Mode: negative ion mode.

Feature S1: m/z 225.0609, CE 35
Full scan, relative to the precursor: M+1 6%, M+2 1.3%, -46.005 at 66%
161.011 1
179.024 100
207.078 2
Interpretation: Tentative composition C7H13O8-. A better scan would help confirm this. Some main peaks are unassigned, so the spectrum may be mixed. Retention 30.9 min.

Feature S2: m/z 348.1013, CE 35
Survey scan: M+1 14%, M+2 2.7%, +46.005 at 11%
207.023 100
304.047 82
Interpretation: Tentatively Ampicillin, CC1(C)SC2C(NC(=O)C(N)c3ccccc3)C(=O)N2C1C(=O)O or a related isomer (C16H19N3O4S, [M-H]-). A better scan would help confirm this. Retention 31.0 min.
Structure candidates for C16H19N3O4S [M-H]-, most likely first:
  54% Ampicillin, CC1(C)SC2C(NC(=O)C(N)c3ccccc3)C(=O)N2C1C(=O)O
  4% Penicillin T, CC1(C)SC2C(NC(=O)Cc3ccc(N)cc3)C(=O)N2C1C(=O)O
  42% none of these
Peak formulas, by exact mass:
  207.023 C9H7N2O2S-

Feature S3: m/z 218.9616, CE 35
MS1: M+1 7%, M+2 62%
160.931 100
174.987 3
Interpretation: Tentative composition C8H5Cl2O3-. A better scan would help confirm this. Some main peaks are unassigned, so the spectrum may be mixed. Retention 31.0 min.

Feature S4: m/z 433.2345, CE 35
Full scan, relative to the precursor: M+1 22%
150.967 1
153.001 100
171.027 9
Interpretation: Tentative composition C21H38O7P-. A better scan would help confirm this. Some main peaks are unassigned, so the spectrum may be mixed. Retention 31.0 min.

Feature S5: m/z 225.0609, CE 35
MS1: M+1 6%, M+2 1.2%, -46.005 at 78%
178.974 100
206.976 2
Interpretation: Tentative composition C7H13O8-. A better scan would help confirm this. Some main peaks are unassigned, so the spectrum may be mixed. Retention 31.0 min.

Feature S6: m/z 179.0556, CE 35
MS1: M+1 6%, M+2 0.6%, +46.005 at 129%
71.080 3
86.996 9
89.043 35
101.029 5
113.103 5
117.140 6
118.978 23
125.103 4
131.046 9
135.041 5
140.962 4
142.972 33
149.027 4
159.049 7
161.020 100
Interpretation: Tentative composition C6H11O6-. Another ion of the same compound would help confirm this. Some main peaks are unassigned, so the spectrum may be mixed. Retention 31.0 min.

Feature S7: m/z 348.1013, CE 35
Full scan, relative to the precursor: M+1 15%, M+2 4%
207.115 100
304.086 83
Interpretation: Tentatively Ampicillin, CC1(C)SC2C(NC(=O)C(N)c3ccccc3)C(=O)N2C1C(=O)O or a related isomer (C16H19N3O4S, [M-H]-). A better scan would help confirm this. Retention 31.0 min.
Structure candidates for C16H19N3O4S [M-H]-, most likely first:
  54% Ampicillin, CC1(C)SC2C(NC(=O)C(N)c3ccccc3)C(=O)N2C1C(=O)O
  4% Penicillin T, CC1(C)SC2C(NC(=O)Cc3ccc(N)cc3)C(=O)N2C1C(=O)O
  42% none of these
Peak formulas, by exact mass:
  207.115 C11H15N2O2-

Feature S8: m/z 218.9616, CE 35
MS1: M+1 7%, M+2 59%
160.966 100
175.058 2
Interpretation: Composition C8H5Cl2O3-; not identified further. A better scan would help confirm this. Some main peaks are unassigned, so the spectrum may be mixed. Retention 31.0 min.

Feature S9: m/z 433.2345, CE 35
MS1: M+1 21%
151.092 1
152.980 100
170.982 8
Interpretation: Tentative composition C21H38O7P-. A better scan would help confirm this. Some main peaks are unassigned, so the spectrum may be mixed. Retention 31.0 min.

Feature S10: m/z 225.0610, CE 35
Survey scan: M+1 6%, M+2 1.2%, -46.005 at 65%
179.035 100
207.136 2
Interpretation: Tentative composition C7H13O8-. Some main peaks are unassigned, so the spectrum may be mixed. Retention 31.0 min.

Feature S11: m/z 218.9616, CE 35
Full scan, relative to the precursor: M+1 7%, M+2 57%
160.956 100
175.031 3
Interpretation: Composition C8H5Cl2O3-; not identified further. Class: Benzene and substituted derivatives. Retention 31.0 min.
Peak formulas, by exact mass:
  160.956 C6H3Cl2O-

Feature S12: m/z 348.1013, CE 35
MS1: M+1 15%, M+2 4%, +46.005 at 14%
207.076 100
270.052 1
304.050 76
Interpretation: Tentatively Ampicillin, CC1(C)SC2C(NC(=O)C(N)c3ccccc3)C(=O)N2C1C(=O)O or a related isomer (C16H19N3O4S, [M-H]-). A better scan would help confirm this. Retention 31.0 min.
Structure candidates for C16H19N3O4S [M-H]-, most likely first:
  54% Ampicillin, CC1(C)SC2C(NC(=O)C(N)c3ccccc3)C(=O)N2C1C(=O)O
  4% Penicillin T, CC1(C)SC2C(NC(=O)Cc3ccc(N)cc3)C(=O)N2C1C(=O)O
  42% none of these
Peak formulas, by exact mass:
  207.076 C10H11N2O3-

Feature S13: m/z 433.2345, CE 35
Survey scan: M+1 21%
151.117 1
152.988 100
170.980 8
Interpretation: Tentative composition C21H38O7P-. A better scan would help confirm this. Some main peaks are unassigned, so the spectrum may be mixed. Retention 31.0 min.

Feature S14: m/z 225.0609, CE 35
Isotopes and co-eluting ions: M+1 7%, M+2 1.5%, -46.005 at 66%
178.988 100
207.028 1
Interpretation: Tentative composition C7H13O8-. A better scan would help confirm this. Some main peaks are unassigned, so the spectrum may be mixed. Retention 31.0 min.

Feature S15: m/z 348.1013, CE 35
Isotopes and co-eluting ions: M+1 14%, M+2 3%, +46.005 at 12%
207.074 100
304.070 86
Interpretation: Tentatively Ampicillin, CC1(C)SC2C(NC(=O)C(N)c3ccccc3)C(=O)N2C1C(=O)O or a related isomer (C16H19N3O4S, [M-H]-). A better scan would help confirm this. Retention 31.0 min.
Structure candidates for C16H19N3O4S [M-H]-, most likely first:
  54% Ampicillin, CC1(C)SC2C(NC(=O)C(N)c3ccccc3)C(=O)N2C1C(=O)O
  4% Penicillin T, CC1(C)SC2C(NC(=O)Cc3ccc(N)cc3)C(=O)N2C1C(=O)O
  42% none of these

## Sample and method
Listed for the study as a whole: Jatropha curcas, blank sample
MS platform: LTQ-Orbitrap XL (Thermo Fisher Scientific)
Sample metadata: organism: Jatropha curcas; tissue: fruit; isolate: KDRI2022_SE15_JC0002; dev stage: stage 2
Project: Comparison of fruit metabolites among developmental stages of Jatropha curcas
